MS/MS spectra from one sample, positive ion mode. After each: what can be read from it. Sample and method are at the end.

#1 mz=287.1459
30-100%: 287.147 [C12H24NaO6+ precursor]
5-30%: 215.126 [C9H20NaO4+ (loss of C3H4O2)]
0-5%: 208.200 62.982 101.889 167.998 119.085 [C9H11+ (loss of C3H13NaO6)]
Identity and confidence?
Ion formula probably C12H24NaO6+. Eluted at 1438 s.

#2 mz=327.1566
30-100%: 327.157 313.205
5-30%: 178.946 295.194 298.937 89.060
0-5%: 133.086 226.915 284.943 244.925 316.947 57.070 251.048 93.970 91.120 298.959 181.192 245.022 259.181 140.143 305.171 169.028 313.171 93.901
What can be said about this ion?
Small ions: 133.086 C6H13O3+, 89.060 C4H9O2+, 57.070 C4H9+. Eluted at 1489 s.

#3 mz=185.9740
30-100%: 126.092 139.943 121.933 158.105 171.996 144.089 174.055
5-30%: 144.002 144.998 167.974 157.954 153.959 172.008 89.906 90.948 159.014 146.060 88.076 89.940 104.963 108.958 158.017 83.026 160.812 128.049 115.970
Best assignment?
No annotation. Eluted at 1521 s.

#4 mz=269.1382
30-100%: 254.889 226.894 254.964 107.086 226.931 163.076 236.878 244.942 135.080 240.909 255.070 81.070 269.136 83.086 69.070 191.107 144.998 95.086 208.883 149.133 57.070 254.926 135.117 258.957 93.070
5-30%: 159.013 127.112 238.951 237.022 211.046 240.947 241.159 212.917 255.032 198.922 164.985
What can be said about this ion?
Ion formula probably C14H21O5+. The call may need more than this one scan. Eluted at 1591 s.

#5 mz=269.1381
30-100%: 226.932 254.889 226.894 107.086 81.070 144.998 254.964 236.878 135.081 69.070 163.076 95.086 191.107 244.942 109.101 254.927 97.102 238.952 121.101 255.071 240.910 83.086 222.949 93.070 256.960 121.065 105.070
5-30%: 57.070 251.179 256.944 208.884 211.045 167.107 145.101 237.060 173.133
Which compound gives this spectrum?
Mass differences fit C6H10O5 to 107.086. Small ions: 145.101 C11H13+, 135.081 C9H11O+, 121.101 C9H13+, 109.101 C8H13+, 107.086 C8H11+, 105.070 C8H9+, 97.102 C7H13+, 95.086 C7H11+, 93.070 C7H9+, 83.086 C6H11+, 81.070 C6H9+, 69.070 C5H9+, 57.070 C4H9+. Eluted at 1635 s.

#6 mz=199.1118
30-100%: 199.113 [C14H15O+ precursor] 74.097 143.086 [C11H11+ (loss of C3H4O)] 171.117 [C13H15+ (loss of CO)] 129.070 [C10H9+ (loss of C4H6O)] 157.101 [C12H13+ (loss of C2H2O)]
5-30%: 181.101 [C14H13+ (loss of H2O)] 100.076 171.081 [C12H11O+ (loss of C2H4)] 69.070 [C5H9+ (loss of C9H6O)] 158.073 [C11H10O+•] 184.993 157.065 [C11H9O+ (loss of C3H6)] 155.086 [C12H11+ (loss of C2H4O)] 91.054 [C7H7+ (loss of C7H8O)] 83.086 [C6H11+ (loss of C8H4O)] 182.079
0-5%: 144.998 93.070 [C7H9+ (loss of C7H6O)] 81.070 [C6H9+ (loss of C8H6O)] 71.049 [C4H7O+ (loss of C10H8)] 111.045 85.065 [C5H9O+ (loss of C9H6)] 55.055 [C4H7+ (loss of C10H8O)] 107.086 [C8H11+ (loss of C6H4O)] 114.017 185.014 166.079 184.089 130.982 95.086 159.014 121.102 109.102 57.070 86.068
Identity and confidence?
Ion formula C14H15O+; adduct and structure open. Eluted at 1638 s.

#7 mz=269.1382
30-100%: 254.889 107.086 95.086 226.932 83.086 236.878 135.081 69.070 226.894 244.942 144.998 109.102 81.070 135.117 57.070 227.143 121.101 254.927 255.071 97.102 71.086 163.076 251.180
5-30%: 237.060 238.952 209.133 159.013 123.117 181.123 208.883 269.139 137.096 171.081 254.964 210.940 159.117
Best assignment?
Mass differences fit C5H8O4 to 137.096, C6H10O5 to 107.086. Small ions: 159.117 C12H15+, 135.117 C10H15+, 123.117 C9H15+, 121.101 C9H13+, 109.102 C8H13+, 107.086 C8H11+, 97.102 C7H13+, 95.086 C7H11+, 83.086 C6H11+, 81.070 C6H9+, 71.086 C5H11+, 69.070 C5H9+, 57.070 C4H9+. Eluted at 1694 s.

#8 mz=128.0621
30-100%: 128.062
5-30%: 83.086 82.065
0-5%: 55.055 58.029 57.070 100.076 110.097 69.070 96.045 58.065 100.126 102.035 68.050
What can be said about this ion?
No confident match or formula. Eluted at 1719 s.

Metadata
Mass spectrometer: Q Exactive HF
Setting: river, Luxembourg monitoring
Method: LC-HRMS Q Exactive HF, positive mode
Extract: solid-phase extraction (HLB disk), acetonitrile/water 10:90
Material: river surface water
Title: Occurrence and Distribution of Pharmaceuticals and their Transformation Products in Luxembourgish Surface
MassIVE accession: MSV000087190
